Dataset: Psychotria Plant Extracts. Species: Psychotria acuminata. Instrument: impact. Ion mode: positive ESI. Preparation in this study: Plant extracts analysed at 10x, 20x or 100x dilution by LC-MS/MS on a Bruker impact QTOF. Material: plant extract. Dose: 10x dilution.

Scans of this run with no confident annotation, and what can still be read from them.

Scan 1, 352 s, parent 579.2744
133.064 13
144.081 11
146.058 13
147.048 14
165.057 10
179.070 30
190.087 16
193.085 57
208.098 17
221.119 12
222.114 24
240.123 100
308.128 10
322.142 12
Ion formula probably C32H39N2O8+. Confidence 0.56.
Peak formulas, by exact mass: 308.128 C19H18NO3+; 240.123 C12H18NO4+; 222.114 C15H14N2+•; 221.119 C16H15N+•; 208.098 C11H14NO3+; 193.085 C11H13O3+; 190.087 C11H12NO2+; 179.070 C10H11O3+; 165.057 C12H7N+•

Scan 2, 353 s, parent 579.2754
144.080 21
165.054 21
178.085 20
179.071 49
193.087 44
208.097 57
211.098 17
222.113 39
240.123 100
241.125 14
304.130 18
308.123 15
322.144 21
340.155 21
Ion formula probably C32H39N2O8+. Confidence 0.56.
Peak formulas, by exact mass: 340.155 C20H22NO4+; 322.144 C20H20NO3+; 304.130 C17H20O5+•; 240.123 C12H18NO4+; 222.113 C12H16NO3+; 211.098 C14H13NO+•; 208.097 C11H14NO3+; 193.087 C11H13O3+; 179.071 C10H11O3+; 165.054 C9H9O3+

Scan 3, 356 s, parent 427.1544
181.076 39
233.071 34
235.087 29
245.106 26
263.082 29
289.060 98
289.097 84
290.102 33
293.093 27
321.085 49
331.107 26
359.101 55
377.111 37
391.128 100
Likely metal adduct ion. Confidence 0.71.

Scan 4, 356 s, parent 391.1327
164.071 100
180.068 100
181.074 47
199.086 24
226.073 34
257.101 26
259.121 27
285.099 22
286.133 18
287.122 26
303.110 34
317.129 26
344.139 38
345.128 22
Likely formula C22H18N2O5 ([M+H]+, ion C22H19N2O5+). This scan alone may not settle the call. Confidence 0.83.
Peak formulas, by exact mass: 317.129 C20H17N2O2+ loss of C2H2O3; 285.099 C16H15NO4+•; 226.073 C13H10N2O2+•; 181.074 C9H11NO3+•; 180.068 C12H8N2+•; 164.071 C9H10NO2+

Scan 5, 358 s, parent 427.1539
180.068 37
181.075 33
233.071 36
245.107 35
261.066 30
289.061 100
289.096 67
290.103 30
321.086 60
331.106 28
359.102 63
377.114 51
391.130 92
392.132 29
Likely metal adduct ion. Confidence 0.71.

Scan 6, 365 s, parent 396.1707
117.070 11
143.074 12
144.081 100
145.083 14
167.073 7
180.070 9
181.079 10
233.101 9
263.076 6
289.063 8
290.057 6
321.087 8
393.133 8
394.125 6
Ion formula probably C25H22N3O2+. Confidence 0.59.
Peak formulas, by exact mass: 143.074 C10H9N+•; 117.070 C9H9+

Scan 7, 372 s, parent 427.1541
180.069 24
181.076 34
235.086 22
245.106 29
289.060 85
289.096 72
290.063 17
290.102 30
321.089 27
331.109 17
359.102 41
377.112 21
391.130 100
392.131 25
Likely metal adduct ion. Confidence 0.71.

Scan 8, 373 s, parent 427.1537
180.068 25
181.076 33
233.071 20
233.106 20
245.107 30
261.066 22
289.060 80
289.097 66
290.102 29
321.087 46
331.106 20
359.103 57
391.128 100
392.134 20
Likely metal adduct ion. Confidence 0.71.

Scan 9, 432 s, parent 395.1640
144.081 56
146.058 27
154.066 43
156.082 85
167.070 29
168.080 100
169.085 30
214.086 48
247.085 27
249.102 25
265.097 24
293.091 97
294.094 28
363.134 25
Reads as calcium adduct ion (CaC15H32N2O5Cl+). Confidence 0.60.

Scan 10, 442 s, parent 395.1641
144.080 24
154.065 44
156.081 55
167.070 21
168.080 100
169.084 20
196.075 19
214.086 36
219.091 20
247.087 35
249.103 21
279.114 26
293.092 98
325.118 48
Reads as calcium adduct ion (CaC15H32N2O5Cl+). Confidence 0.60.

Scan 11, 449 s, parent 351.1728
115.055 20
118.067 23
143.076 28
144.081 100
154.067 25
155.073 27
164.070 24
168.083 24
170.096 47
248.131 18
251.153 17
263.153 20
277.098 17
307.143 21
Ion formula probably C21H23N2O3+. Confidence 0.59.
Chance of each structure for C21H22N2O3 [M+H]+: 0.14 Pseudostrychnine, O=C1CC2OCC=C3CN4CCC56c7ccccc7N1C5C2C3CC46O; 0.07 19-epi-Cathenamine, COC(=O)C1=COC(C)C2=CN3CCc4c([nH]c5ccccc45)C3CC12; 0.79 something else
Peak formulas, by exact mass: 277.098 C17H13N2O2+ loss of C4H10O; 263.153 C18H19N2+ loss of C3H4O3; 248.131 C17H16N2+•; 170.096 C12H12N+; 164.070 C9H10NO2+; 155.073 C11H9N+•

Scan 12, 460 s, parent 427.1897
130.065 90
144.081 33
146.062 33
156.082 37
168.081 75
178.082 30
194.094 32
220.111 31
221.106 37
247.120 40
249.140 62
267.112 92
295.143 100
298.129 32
Reads as calcium adduct ion (CaC16H36N2O6Cl+). Confidence 0.55.

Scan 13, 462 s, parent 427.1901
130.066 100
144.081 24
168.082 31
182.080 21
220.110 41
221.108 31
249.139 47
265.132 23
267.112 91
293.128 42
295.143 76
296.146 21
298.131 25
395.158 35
Reads as calcium adduct ion (CaC16H36N2O6Cl+). Confidence 0.55.

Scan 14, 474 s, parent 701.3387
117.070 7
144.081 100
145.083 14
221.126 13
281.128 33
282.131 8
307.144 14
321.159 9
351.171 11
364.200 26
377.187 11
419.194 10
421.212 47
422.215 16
Ion formula probably C42H45N4O6+. This ion alone may not settle the call. Confidence 0.66.
Peak formulas, by exact mass: 421.212 C25H29N2O4+; 377.187 C23H25N2O3+; 364.200 C19H28N2O5+•; 351.171 C21H23N2O3+; 321.159 C20H21N2O2+; 307.144 C19H19N2O2+; 281.128 C17H17N2O2+; 117.070 C9H9+

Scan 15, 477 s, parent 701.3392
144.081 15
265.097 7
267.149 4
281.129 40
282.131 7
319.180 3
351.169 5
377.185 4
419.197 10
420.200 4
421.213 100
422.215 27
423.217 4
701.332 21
Ion formula probably C42H45N4O6+. This ion alone may not settle the call. Confidence 0.57.
Peak formulas, by exact mass: 701.332 C42H45N4O6+ precursor; 421.213 C25H29N2O4+; 419.197 C25H27N2O4+; 281.129 C17H17N2O2+; 267.149 C17H19N2O+; 265.097 C16H13N2O2+

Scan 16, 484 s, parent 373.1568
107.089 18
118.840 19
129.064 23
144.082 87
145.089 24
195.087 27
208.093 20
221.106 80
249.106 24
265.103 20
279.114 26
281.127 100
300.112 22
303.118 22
Ion formula probably C21H22N2NaO3+. This ion alone may not settle the call.

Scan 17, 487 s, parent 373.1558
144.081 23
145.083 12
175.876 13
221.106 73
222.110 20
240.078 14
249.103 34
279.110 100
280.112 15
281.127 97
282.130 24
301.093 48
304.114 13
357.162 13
Ion formula probably C21H22N2NaO3+. This ion alone may not settle the call.

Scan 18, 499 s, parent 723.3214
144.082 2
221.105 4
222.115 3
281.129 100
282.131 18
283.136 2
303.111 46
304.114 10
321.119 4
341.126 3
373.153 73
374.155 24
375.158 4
Ion formula probably C42H44N4NaO6+. This ion alone may not settle the call. Confidence 0.54.
Peak formulas, by exact mass: 373.153 C21H22N2NaO3+; 321.119 C14H17N4O5+; 303.111 C17H16N2NaO2+; 281.129 C17H17N2O2+

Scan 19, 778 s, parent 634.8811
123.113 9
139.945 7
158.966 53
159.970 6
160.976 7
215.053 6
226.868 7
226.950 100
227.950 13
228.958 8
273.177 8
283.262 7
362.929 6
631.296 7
Likely inorganic or metal-containing ion. Confidence 0.80.

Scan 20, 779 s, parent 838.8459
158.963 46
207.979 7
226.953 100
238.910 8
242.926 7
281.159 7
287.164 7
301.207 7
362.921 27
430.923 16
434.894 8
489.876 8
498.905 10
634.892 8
Reads as salt cluster ion (C12H8O20F6Na11+). This scan alone may not settle the call. Confidence 0.88.

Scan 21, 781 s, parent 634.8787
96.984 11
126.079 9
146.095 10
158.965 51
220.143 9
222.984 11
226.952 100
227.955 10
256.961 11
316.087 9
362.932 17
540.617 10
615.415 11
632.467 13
Likely inorganic or metal-containing ion. Confidence 0.65.

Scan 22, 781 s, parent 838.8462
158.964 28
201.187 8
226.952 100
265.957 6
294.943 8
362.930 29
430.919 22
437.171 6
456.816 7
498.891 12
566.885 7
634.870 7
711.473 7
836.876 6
Reads as salt cluster ion (C12H8O20F6Na11+). This scan alone may not settle the call. Confidence 0.88.

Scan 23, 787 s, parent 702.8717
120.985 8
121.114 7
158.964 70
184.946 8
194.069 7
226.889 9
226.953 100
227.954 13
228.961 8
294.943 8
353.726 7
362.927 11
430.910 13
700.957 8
Reads as salt cluster ion (C10O10F15Na6+). Confidence 0.64.

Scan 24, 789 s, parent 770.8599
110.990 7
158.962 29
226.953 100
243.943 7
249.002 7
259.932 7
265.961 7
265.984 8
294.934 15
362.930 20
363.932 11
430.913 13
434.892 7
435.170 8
Reads as salt cluster ion (C11H7O18F6Na10+). This scan alone may not settle the call. Confidence 0.82.

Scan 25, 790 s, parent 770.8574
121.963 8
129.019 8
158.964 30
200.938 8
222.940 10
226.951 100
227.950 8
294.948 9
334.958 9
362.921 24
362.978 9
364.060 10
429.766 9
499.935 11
Reads as salt cluster ion (C11H7O18F6Na10+). This scan alone may not settle the call. Confidence 0.88.

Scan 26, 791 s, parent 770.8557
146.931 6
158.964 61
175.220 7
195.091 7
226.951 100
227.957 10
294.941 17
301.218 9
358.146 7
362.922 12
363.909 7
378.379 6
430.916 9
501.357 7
Reads as salt cluster ion (C11H7O18F6Na10+). This scan alone may not settle the call. Confidence 0.88.

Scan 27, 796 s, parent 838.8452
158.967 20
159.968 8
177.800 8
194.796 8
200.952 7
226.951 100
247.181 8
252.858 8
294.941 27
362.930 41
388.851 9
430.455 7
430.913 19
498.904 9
Reads as salt cluster ion (C12H8O20F6Na11+). Confidence 0.89.

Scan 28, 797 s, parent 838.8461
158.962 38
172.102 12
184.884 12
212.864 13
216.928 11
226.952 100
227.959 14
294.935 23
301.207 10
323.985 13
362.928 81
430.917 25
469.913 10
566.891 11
Reads as salt cluster ion (C12H8O20F6Na11+). This scan alone may not settle the call. Confidence 0.88.

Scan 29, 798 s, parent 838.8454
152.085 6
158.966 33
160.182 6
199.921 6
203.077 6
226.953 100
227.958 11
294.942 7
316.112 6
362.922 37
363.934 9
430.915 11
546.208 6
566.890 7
Reads as salt cluster ion (C12H8O20F6Na11+). Confidence 0.89.
